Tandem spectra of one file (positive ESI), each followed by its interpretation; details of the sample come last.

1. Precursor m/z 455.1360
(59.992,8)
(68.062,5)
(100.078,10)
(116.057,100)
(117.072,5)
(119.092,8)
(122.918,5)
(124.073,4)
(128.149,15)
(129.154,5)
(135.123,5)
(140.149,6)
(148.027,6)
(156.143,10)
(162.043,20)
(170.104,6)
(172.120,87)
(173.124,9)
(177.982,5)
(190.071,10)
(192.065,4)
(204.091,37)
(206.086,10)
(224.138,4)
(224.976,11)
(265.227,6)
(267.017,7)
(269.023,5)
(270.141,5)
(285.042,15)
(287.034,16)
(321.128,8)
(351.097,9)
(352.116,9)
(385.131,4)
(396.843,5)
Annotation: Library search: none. No confident formula. Small ions: 172.120 C6H14N5O+, 170.104 C6H12N5O+. Retention 682 s.

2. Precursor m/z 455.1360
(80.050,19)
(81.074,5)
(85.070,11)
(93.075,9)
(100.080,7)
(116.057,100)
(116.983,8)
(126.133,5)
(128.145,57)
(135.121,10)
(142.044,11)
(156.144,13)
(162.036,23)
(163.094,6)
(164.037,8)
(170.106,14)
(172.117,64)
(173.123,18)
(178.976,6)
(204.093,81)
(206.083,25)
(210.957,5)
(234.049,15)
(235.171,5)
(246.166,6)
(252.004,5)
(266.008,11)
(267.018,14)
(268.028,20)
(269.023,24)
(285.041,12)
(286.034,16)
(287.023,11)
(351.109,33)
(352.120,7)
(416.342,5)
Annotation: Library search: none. No confident formula. Small ions: 128.145 C8H18N+, 80.050 C5H6N+. Retention 681 s.

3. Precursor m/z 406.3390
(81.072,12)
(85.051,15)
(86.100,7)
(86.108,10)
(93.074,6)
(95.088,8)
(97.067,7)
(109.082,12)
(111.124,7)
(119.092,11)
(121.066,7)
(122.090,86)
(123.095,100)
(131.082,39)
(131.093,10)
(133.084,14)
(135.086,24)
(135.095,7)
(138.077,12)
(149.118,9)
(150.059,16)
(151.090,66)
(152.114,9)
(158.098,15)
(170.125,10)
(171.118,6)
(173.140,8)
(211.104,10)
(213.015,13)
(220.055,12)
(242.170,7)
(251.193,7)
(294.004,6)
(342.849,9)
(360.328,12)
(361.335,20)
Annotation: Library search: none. No confident formula. Small ions: 173.140 C7H17N4O+, 171.118 C13H15+, 158.098 C11H12N+, 149.118 C7H17O3+, 131.082 C5H11N2O2+, 121.066 C8H9O+. Retention 739 s.

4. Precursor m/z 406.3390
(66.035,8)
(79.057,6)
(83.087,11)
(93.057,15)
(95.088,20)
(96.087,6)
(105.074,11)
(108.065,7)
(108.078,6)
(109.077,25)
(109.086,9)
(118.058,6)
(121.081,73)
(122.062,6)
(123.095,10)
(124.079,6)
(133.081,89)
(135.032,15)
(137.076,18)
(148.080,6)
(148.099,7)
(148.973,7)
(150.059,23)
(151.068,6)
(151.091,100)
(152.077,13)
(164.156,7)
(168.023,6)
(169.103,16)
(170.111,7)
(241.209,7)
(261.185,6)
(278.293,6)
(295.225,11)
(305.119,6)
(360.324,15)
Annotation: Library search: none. No confident formula. Small ions: 169.103 C13H13+, 109.077 C6H9N2+. Retention 684 s.

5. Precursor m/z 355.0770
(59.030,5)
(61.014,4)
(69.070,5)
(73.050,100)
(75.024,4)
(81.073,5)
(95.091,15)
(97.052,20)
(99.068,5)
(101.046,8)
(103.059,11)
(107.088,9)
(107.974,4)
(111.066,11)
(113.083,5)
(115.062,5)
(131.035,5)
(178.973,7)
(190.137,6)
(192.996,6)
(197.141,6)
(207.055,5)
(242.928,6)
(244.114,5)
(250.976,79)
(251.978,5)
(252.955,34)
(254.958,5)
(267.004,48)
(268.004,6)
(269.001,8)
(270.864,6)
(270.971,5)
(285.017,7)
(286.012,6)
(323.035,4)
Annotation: Reads as inorganic or metal-containing ion. This scan alone may not settle the call. (p = 0.78). Retention 733 s.

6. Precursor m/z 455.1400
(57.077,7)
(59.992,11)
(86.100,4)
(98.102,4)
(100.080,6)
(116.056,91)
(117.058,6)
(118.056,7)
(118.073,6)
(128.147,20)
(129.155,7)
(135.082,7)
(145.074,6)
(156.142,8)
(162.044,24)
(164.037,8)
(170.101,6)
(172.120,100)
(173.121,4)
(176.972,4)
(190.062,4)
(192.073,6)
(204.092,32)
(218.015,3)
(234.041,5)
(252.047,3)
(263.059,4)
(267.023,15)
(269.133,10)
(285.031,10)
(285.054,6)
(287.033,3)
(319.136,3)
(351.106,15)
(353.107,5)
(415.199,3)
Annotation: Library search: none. No confident formula. Small ions: 172.120 C6H14N5O+, 135.082 C9H11O+. Retention 679 s.

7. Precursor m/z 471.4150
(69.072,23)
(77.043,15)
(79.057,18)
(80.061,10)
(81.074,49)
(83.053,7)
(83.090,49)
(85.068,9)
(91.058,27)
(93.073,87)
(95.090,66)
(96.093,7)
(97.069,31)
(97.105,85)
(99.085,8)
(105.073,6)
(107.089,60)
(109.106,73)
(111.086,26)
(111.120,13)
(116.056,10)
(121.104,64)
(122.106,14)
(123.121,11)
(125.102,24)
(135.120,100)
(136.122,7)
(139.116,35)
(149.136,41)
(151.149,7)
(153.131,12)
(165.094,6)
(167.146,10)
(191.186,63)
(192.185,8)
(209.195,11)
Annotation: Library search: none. No confident formula. Small ions: 151.149 C11H19+. Retention 749 s.

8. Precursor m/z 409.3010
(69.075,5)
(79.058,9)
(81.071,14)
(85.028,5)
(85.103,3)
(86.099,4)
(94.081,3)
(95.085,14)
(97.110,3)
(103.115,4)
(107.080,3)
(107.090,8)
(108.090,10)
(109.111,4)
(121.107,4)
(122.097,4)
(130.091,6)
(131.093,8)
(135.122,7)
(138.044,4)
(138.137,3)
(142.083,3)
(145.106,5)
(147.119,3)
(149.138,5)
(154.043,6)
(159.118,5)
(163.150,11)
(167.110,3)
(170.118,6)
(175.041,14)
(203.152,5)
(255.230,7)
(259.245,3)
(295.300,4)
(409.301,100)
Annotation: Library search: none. No confident formula. Small ions: 163.150 C12H19+, 159.118 C12H15+, 122.097 C8H12N+, 81.071 C6H9+. Retention 707 s.

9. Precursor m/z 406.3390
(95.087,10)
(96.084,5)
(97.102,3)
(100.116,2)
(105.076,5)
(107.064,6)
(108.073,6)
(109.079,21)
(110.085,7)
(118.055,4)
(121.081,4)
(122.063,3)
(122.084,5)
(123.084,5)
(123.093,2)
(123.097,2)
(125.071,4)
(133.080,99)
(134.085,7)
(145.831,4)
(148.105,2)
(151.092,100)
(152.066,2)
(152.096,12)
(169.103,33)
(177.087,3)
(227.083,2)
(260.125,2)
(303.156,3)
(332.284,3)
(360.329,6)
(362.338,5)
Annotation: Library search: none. No confident formula. Small ions: 169.103 C13H13+, 95.087 C7H11+. Retention 682 s.

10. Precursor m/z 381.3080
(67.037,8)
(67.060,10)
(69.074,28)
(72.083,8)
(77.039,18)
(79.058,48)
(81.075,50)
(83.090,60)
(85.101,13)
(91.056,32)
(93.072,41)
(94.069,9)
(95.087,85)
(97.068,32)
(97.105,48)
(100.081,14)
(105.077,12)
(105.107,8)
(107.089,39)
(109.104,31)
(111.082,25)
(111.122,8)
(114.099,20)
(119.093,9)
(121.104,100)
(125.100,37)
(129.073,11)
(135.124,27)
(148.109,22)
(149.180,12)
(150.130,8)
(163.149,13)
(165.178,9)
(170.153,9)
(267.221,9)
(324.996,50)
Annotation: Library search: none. No confident formula. Small ions: 163.149 C12H19+, 148.109 C5H14N3O2+, 111.082 C7H11O+, 95.087 C7H11+, 85.101 C6H13+, 77.039 C6H5+. Retention 684 s.

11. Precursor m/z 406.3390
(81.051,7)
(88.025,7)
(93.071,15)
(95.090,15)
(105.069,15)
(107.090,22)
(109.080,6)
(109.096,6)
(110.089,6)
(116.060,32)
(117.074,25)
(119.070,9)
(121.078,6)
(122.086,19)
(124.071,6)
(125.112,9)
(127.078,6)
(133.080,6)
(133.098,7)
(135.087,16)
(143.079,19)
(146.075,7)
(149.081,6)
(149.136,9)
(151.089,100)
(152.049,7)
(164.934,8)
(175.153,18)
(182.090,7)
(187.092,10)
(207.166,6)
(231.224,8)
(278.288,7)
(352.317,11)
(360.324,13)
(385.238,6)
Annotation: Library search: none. No confident formula. Small ions: 133.098 C5H13N2O2+, 119.070 C5H11O3+. Retention 697 s.

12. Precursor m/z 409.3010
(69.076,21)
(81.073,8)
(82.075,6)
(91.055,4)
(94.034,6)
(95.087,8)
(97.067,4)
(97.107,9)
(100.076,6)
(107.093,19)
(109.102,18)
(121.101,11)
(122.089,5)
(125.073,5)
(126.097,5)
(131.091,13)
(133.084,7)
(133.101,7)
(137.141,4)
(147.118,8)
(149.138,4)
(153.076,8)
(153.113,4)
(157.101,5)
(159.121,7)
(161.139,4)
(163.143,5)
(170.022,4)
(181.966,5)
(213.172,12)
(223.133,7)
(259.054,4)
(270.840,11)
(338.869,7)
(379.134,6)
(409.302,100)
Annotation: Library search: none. No confident formula. Small ions: 147.118 C11H15+, 133.101 C10H13+, 121.101 C9H13+, 109.102 C8H13+, 100.076 C5H10NO+, 91.055 C7H7+. Retention 710 s.

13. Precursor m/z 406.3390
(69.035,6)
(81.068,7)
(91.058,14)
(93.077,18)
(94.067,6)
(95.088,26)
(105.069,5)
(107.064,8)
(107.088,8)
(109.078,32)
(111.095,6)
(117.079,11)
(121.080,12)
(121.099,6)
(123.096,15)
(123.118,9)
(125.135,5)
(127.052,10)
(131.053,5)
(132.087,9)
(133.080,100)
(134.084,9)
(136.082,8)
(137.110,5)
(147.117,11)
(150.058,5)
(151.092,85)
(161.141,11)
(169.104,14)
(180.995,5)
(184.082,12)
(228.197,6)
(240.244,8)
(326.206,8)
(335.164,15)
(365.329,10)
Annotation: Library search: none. No confident formula. Small ions: 161.141 C6H17N4O+, 147.117 C11H15+, 123.118 C9H15+, 69.035 C4H5O+. Retention 685 s.

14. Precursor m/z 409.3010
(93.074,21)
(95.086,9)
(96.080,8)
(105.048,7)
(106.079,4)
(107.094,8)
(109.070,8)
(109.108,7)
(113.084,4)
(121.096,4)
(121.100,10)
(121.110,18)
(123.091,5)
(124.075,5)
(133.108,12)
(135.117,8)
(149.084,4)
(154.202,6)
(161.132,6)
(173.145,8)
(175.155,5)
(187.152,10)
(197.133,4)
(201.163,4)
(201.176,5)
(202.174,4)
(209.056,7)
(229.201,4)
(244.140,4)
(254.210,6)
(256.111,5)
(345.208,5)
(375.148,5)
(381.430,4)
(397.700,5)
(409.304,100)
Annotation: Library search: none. No confident formula. Small ions: 135.117 C10H15+, 95.086 C7H11+. Retention 709 s.

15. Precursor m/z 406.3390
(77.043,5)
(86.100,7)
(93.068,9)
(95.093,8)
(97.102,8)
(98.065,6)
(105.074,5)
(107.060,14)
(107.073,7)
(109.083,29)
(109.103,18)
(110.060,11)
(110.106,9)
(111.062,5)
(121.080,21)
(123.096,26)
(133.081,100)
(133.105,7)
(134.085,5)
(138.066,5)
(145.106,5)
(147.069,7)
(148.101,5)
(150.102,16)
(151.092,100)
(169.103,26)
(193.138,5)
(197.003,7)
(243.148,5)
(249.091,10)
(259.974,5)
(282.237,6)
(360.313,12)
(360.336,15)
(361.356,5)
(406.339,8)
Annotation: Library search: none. No confident formula. Small ions: 169.103 C13H13+, 97.102 C7H13+. Retention 679 s.

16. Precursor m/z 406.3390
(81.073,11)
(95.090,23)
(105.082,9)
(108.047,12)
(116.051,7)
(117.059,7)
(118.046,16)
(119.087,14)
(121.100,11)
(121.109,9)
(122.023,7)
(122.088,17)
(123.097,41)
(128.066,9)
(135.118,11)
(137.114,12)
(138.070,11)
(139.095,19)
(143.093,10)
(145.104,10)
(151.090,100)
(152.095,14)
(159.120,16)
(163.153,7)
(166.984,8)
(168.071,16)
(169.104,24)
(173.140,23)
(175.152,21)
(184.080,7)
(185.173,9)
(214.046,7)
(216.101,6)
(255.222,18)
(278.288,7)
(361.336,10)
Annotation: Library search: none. No confident formula. Small ions: 135.118 C10H15+. Retention 706 s.

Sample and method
Source: Burkholderia glumae
Acquired on: Xevo G2 Q-Tof
Preparation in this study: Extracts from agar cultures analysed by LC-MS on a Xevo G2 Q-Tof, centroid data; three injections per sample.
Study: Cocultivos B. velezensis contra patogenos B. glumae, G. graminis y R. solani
